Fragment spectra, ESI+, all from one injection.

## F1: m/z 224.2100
98.0965 17.4 <C6H12N+>, 110.0964 21.2 <C7H12N+>,
124.1121 15.2 <C8H14N+>, 125.1072 37.3 <C7H13N2+ (C6H13N lost)>,
141.1393 15.1 <C8H17N2+ (C5H9N lost)>, 152.1432 20.2 <C10H18N+ (C3H8N2 lost)>,
153.1381 15.2 <C9H17N2+ (C4H9N lost)>, 164.1067 29.0,
164.1433 56.9 <C11H18N+ (C2H8N2 lost)>, 165.0547 35.6,
167.1541 100.0 <C10H19N2+ (C3H7N lost)>, 181.1698 20.9 <C11H21N2+ (C2H5N lost)>,
182.1537 36.6, 207.1847 26.7 <C13H23N2+ (NH3 lost)>
Ion formula probably C13H26N3+. The call may need more than this one scan. Retention time: 2674 s.

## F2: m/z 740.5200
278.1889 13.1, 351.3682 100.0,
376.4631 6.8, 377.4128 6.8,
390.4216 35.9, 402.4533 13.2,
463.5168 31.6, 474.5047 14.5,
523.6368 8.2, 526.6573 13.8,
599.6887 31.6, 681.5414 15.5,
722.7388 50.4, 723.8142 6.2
Ion formula probably C41H75NO8P+. Much of the strong signal is not assigned to this ion. Retention time: 2729 s.

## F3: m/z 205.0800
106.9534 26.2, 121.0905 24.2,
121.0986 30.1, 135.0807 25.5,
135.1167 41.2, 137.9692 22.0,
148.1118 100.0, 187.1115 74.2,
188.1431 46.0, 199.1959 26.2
No confident match or formula. Retention time: 2679 s.

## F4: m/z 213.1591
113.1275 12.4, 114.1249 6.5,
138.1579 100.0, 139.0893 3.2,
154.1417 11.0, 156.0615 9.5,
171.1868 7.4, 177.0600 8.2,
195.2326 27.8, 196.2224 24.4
Composition C11H21N2O2+; not identified further. A better scan would help confirm this. Much of the strong signal is not assigned to this ion. Retention time: 2690 s.

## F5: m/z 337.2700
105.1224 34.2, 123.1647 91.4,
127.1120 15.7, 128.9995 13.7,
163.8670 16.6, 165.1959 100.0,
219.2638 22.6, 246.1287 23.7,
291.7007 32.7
Composition C21H37O3+; not identified further. A better scan would help confirm this. Much of the strong signal is not assigned to this ion. Retention time: 2760 s.

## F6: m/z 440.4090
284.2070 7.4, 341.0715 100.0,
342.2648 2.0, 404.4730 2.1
Composition C27H54NO3+; not identified further. A better scan would help confirm this. Much of the strong signal is not assigned to this ion. Retention time: 2714 s.

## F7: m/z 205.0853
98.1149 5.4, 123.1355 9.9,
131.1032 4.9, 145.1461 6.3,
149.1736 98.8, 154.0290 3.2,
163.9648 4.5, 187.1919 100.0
Ion formula probably C12H13O3+. A better scan would help confirm this. Much of the strong signal is not assigned to this ion. Retention time: 2743 s.

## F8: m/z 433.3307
95.0856 11.8 <C7H11+>, 97.1012 8.3 <C7H13+>,
98.9842 100.0, 109.1013 13.9 <C8H13+>,
110.0599 7.8, 111.1167 6.8 <C8H15+>,
123.1168 14.5 <C9H15+>, 137.1324 8.2 <C10H17+>,
149.0231 36.1 <C8H5O3+>, 149.0960 13.8 <C10H13O+>,
177.0907 42.2 <C11H13O2+>, 195.1012 28.1 <C11H15O3+>,
208.9526 9.8, 210.9495 15.5
Ion formula probably C27H45O4+. A better scan would help confirm this. Retention time: 2710 s.

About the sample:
Source: Homo sapiens
Acquired on: LTQ Orbitrap Velos
Preparation in this study: MPLEx chloroform/methanol extraction of cell monolayers; lipid (organic) phase analysed by LC-MS/MS on an LTQ Orbitrap Velos, positive mode, HSS T3 column.
Material: primary human airway epithelial cells
Time: 48 h
Treatment: mock infection
Method: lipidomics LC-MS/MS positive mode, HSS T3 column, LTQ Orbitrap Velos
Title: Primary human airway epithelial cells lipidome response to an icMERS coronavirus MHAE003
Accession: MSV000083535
